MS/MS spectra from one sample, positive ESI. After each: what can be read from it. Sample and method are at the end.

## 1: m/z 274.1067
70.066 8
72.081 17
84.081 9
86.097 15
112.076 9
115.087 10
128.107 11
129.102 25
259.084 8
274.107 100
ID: Fragments with one fitting formula: 115.087 C5H11N2O+, 86.097 C5H12N+, 84.081 C5H10N+, 72.081 C4H10N+, 70.066 C4H8N+. Possible markers: 86.097 (leucine or isoleucine immonium), 84.081 (lysine or pipecolate immonium), 70.066 (proline immonium). No confident formula. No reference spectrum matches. Observed at 46 s.

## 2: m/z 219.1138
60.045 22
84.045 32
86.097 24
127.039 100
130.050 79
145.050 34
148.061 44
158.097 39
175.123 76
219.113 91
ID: Likely formula C12H14N2O2 ([M+H]+, ion C12H15N2O2+). Observed at 50 s.

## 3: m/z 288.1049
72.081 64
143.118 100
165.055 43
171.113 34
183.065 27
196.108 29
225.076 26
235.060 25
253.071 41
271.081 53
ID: Composition C12H18NO7+; not identified further. Observed at 58 s.
Peaks:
271.081: C12H15O7+ (loss of NH3)
253.071: C12H13O6+ (loss of H2O + NH3)
235.060: C12H11O5+ (loss of 2 H2O + NH3)
225.076: C11H13O5+ (loss of CH5NO2)
196.108: C11H16O3+•
183.065: C9H11O4+
165.055: C9H9O3+

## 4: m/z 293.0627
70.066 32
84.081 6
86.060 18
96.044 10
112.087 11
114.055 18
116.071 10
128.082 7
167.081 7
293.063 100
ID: Fragments with one fitting formula: 116.071 C5H10NO2+, 114.055 C5H8NO2+, 86.060 C4H8NO+, 84.081 C5H10N+, 70.066 C4H8N+. Possible markers: 84.081 (lysine or pipecolate immonium), 70.066 (proline immonium). No confident formula. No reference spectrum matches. Observed at 56 s.

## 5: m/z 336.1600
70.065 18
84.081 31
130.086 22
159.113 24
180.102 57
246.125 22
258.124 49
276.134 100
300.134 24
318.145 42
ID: Reads as metal adduct ion. Observed at 58 s.

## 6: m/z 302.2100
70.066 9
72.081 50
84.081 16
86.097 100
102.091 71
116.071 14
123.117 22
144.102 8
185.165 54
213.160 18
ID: Ion formula probably C14H28N3O4+. Observed at 56 s.
Structure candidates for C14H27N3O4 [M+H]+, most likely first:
Leu-Val-Ala, CC(C)CC(N)C(=O)NC(C(=O)NC(C)C(=O)O)C(C)C (0.09)
Leu-Ala-Val, CC(C)CC(N)C(=O)NC(C)C(=O)NC(C(=O)O)C(C)C (0.08)
Ile-Val-Ala, CCC(C)C(N)C(=O)NC(C(=O)NC(C)C(=O)O)C(C)C (0.06)
Val-Leu-Ala, CC(C)CC(NC(=O)C(N)C(C)C)C(=O)NC(C)C(=O)O (0.06)
Val-Ile-Ala, CCC(C)C(NC(=O)C(N)C(C)C)C(=O)NC(C)C(=O)O (0.06)
something else (0.65)
Peaks:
213.160: C11H21N2O2+ (loss of C3H7NO2)
185.165: C10H21N2O+
144.102: C7H14NO2+
123.117: C9H15+
116.071: C5H10NO2+
102.091: C5H12NO+
86.097: C5H12N+
84.081: C5H10N+
72.081: C4H10N+
70.066: C4H8N+

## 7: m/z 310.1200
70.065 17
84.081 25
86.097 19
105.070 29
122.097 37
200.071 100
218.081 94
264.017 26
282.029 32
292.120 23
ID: Fragments with one fitting formula: 122.097 C8H12N+, 105.070 C8H9+, 86.097 C5H12N+, 84.081 C5H10N+, 70.065 C4H8N+. Possible markers: 86.097 (leucine or isoleucine immonium), 84.081 (lysine or pipecolate immonium), 70.065 (proline immonium). No confident formula. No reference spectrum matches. Observed at 44 s.

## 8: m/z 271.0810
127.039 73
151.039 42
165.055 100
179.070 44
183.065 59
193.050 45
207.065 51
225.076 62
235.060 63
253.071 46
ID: Losses from the precursor: H2O to 253.071, 2 H2O to 235.060, CH2O2 to 225.076, CH2O2 + H2O to 207.065. No confident formula. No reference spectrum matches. Observed at 50 s.

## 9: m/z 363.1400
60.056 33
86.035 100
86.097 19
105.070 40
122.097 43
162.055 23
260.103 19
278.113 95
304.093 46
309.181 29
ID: Fragments with one fitting formula: 122.097 C8H12N+, 105.070 C8H9+, 86.097 C5H12N+. Possible markers: 86.097 (leucine or isoleucine immonium). No confident formula. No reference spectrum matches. Observed at 48 s.

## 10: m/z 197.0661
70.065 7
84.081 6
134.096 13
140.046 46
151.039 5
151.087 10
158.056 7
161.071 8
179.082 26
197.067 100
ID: Likely formula C7H8N4O3 ([M+H]+, ion C7H9N4O3+). Observed at 55 s.

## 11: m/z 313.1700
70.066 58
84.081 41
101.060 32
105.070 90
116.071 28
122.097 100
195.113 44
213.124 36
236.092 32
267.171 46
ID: Fragments with one fitting formula: 122.097 C8H12N+, 116.071 C5H10NO2+, 105.070 C8H9+, 84.081 C5H10N+, 70.066 C4H8N+. Possible markers: 84.081 (lysine or pipecolate immonium), 70.066 (proline immonium). No confident formula. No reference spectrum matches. Observed at 52 s.

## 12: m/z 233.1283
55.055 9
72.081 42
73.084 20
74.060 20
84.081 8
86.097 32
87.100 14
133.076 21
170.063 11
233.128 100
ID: Ion formula probably C13H17N2O2+. Observed at 62 s.
Peaks:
233.128: C13H17N2O2+ precursor
133.076: C8H9N2+
86.097: C5H12N+
84.081: C5H10N+
74.060: C3H8NO+
72.081: C4H10N+
55.055: C4H7+

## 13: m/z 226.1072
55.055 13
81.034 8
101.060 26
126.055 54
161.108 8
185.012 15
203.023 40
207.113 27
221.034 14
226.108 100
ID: Likely formula C11H15NO4 ([M+H]+, ion C11H16NO4+). Observed at 57 s.
Structure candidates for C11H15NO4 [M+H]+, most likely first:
5-(3-hydroxy-2-methyl-4-oxo-1-pyridinyl)pentanoic acid, Cc1c(O)c(=O)ccn1CCCCC(=O)O (0.13)
Cc1c(O)c(=O)ccn1C1CCC(CO)O1 (0.04)
Cc1cn(C2CCC(CO)O2)c(=O)cc1O (0.04)
something else (0.79)
Peaks:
226.108: C11H16NO4+ precursor
126.055: C6H8NO2+
101.060: C5H9O2+
81.034: C5H5O+
55.055: C4H7+

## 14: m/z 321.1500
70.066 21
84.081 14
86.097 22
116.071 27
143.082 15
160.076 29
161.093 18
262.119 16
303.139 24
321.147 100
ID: Losses from the precursor: H2O to 303.139. Fragments with one fitting formula: 116.071 C5H10NO2+, 86.097 C5H12N+, 84.081 C5H10N+, 70.066 C4H8N+. Possible markers: 86.097 (leucine or isoleucine immonium), 84.081 (lysine or pipecolate immonium), 70.066 (proline immonium). No confident formula. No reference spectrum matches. Observed at 52 s.

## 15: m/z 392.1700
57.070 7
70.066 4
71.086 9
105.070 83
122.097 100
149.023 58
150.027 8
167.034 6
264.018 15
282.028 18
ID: Ion formula probably C20H26NO7+. Observed at 48 s.
Peaks:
167.034: C8H7O4+
149.023: C8H5O3+
122.097: C8H12N+
105.070: C8H9+
71.086: C5H11+
70.066: C4H8N+
57.070: C4H9+

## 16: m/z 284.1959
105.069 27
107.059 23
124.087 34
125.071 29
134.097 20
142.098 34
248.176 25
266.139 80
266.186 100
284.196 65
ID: Likely formula C14H25N3O3 ([M+H]+, ion C14H26N3O3+). Observed at 43 s.
Structure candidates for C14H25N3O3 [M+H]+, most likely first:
O=C(CCCCCCCO)NC(CO)Cc1cnc[nH]1 (in silico) (0.06)
CCC(O)CCCCC(=O)NC(CO)Cc1cnc[nH]1 (in silico) (0.05)
something else (0.89)
Peaks:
284.196: C14H26N3O3+ precursor
266.186: C14H24N3O2+ (loss of H2O)
248.176: C14H22N3O+ (loss of 2 H2O)
142.098: C6H12N3O+
134.097: C9H12N+
125.071: C6H9N2O+
124.087: C6H10N3+

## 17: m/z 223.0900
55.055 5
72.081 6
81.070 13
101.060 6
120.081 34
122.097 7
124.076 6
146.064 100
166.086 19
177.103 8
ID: Fragments with one fitting formula: 122.097 C8H12N+, 120.081 C8H10N+, 81.070 C6H9+, 72.081 C4H10N+, 55.055 C4H7+. Possible markers: 120.081 (phenylalanine immonium). Ranked ion formulas (unconfirmed): C11H15N2OS+ 0.42. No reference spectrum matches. Observed at 56 s.

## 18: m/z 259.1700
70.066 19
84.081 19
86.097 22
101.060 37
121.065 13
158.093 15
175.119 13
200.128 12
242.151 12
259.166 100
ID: Fragments with one fitting formula: 86.097 C5H12N+, 84.081 C5H10N+, 70.066 C4H8N+. Possible markers: 86.097 (leucine or isoleucine immonium), 84.081 (lysine or pipecolate immonium), 70.066 (proline immonium). No confident formula. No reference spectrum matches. Observed at 52 s.

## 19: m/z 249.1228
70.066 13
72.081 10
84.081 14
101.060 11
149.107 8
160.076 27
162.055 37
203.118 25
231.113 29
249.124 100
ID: [M+H]+ of C13H16N2O3; a weak lead is CC(NCCc1c[nH]c2ccc(O)cc12)C(=O)O or something close to it. Observed at 51 s.
Structure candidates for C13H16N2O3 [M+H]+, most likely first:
CC(NCCc1c[nH]c2ccc(O)cc12)C(=O)O (0.33)
something else (0.67)
Peaks:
249.124: C13H17N2O3+ precursor
231.113: C13H15N2O2+ (loss of H2O)
203.118: C12H15N2O+ (loss of CH2O2)
162.055: C9H8NO2+ (loss of C4H9NO)
160.076: C10H10NO+ (loss of C3H7NO2)
149.107: C9H13N2+
101.060: C5H9O2+
84.081: C5H10N+
72.081: C4H10N+
70.066: C4H8N+

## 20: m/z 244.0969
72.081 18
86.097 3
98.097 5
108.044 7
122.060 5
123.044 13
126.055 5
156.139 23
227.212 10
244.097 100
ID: Ion formula probably C14H14NO3+. This spectrum alone may not be enough to confirm it. Observed at 49 s.

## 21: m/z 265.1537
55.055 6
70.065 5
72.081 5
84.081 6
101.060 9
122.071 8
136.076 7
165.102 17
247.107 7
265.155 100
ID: Likely formula C14H20N2O3 ([M+H]+, ion C14H21N2O3+). Observed at 44 s.
Peaks:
265.155: C14H21N2O3+ precursor
165.102: C9H13N2O+
136.076: C8H10NO+
101.060: C5H9O2+
84.081: C5H10N+
72.081: C4H10N+
70.065: C4H8N+
55.055: C4H7+

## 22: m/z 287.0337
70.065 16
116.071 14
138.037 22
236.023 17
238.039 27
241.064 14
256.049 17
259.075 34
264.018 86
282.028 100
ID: Fragments with one fitting formula: 70.065 C4H8N+. Possible markers: 70.065 (proline immonium). No confident formula. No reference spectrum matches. Observed at 49 s.

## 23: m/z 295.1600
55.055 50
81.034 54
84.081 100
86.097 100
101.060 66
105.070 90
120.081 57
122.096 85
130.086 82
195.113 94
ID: Fragments with one fitting formula: 122.096 C8H12N+, 120.081 C8H10N+, 86.097 C5H12N+, 84.081 C5H10N+, 55.055 C4H7+. Possible markers: 120.081 (phenylalanine immonium), 86.097 (leucine or isoleucine immonium), 84.081 (lysine or pipecolate immonium). No confident formula. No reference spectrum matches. Observed at 44 s.

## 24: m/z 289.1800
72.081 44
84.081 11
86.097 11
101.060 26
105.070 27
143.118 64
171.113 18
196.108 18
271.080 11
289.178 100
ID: Fragments with one fitting formula: 105.070 C8H9+, 86.097 C5H12N+, 84.081 C5H10N+, 72.081 C4H10N+. Possible markers: 86.097 (leucine or isoleucine immonium), 84.081 (lysine or pipecolate immonium). No confident formula. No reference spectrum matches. Observed at 61 s.

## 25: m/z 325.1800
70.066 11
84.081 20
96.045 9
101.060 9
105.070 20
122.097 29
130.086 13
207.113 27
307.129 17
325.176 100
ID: Fragments with one fitting formula: 122.097 C8H12N+, 105.070 C8H9+, 84.081 C5H10N+, 70.066 C4H8N+. Possible markers: 84.081 (lysine or pipecolate immonium), 70.066 (proline immonium). Ranked ion formulas (unconfirmed): C13H29N2O5S+ 0.35. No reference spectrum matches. Observed at 52 s.

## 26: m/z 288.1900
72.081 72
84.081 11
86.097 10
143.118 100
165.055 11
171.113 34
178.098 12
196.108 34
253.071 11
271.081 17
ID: [M+H]+ of C13H25N3O4; a weak lead is Ala-Val-Val, CC(N)C(=O)NC(C(=O)NC(C(=O)O)C(C)C)C(C)C or something close to it. Observed at 61 s.
Structure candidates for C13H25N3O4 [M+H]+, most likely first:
Ala-Val-Val, CC(N)C(=O)NC(C(=O)NC(C(=O)O)C(C)C)C(C)C (0.57)
something else (0.43)
Peaks:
196.108: C11H16O3+•
178.098: C11H14O2+•
171.113: C8H15N2O2+
143.118: C7H15N2O+
86.097: C5H12N+
84.081: C5H10N+
72.081: C4H10N+

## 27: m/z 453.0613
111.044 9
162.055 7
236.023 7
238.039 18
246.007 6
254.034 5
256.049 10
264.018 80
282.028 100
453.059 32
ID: Ranked ion formulas (unconfirmed): C18H17N2O10S+ 0.12. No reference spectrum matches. Observed at 47 s.

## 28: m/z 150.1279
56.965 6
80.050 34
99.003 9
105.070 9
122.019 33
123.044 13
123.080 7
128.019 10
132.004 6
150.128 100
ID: Composition C10H16N+; not identified further. Observed at 60 s.

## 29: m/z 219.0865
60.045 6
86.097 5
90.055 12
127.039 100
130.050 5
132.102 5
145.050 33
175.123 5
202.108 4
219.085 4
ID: Ion formula probably C9H15O6+. Observed at 42 s.
Peaks:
219.085: C9H15O6+ precursor
145.050: C6H9O4+ (loss of C3H6O2)
127.039: C6H7O3+ (loss of C3H8O3)

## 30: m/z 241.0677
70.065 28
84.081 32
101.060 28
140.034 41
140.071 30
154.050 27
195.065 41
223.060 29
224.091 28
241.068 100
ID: No confident formula. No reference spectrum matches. Observed at 43 s.

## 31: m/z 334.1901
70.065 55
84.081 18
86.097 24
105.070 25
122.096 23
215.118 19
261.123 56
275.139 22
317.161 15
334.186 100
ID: Fragments with one fitting formula: 122.096 C8H12N+, 105.070 C8H9+, 86.097 C5H12N+, 84.081 C5H10N+, 70.065 C4H8N+. Possible markers: 86.097 (leucine or isoleucine immonium), 84.081 (lysine or pipecolate immonium), 70.065 (proline immonium). Ranked ion formulas (unconfirmed): C15H29ClN3O3+ 0.10. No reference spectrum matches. Observed at 47 s.

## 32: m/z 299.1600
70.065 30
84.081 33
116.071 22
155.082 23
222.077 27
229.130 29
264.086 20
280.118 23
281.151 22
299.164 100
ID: Losses from the precursor: H2O to 281.151. Ranked ion formulas (unconfirmed): C14H23N2O5+ 0.86. If right, neutral C14H22N2O5, [M+H]+. Under C14H23N2O5+: assigned ions: 281.151 C14H21N2O4+, 222.077 C11H12NO4+, 155.082 C7H11N2O2+, 116.071 C5H10NO2+, 84.081 C5H10N+, 70.065 C4H8N+. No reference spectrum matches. Observed at 42 s.

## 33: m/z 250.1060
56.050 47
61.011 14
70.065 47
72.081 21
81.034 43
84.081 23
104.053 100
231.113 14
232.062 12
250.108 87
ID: Fragments with one fitting formula: 84.081 C5H10N+, 72.081 C4H10N+, 70.065 C4H8N+, 56.050 C3H6N+. Possible markers: 84.081 (lysine or pipecolate immonium), 70.065 (proline immonium). No confident formula. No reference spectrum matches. Observed at 41 s.

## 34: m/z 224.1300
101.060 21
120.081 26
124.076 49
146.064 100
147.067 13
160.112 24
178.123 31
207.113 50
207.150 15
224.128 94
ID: Fragments with one fitting formula: 160.112 C11H14N+, 120.081 C8H10N+. Possible markers: 120.081 (phenylalanine immonium). No confident formula. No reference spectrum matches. Observed at 52 s.

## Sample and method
Organism: Homo sapiens
Instrument: Q Exactive
Sample: method: C18 positive ESI, Q Exactive; material: feces; extract: ethanol-water (9:1); clinical group: healthy
Title: Amerindians UrbanizationGradient
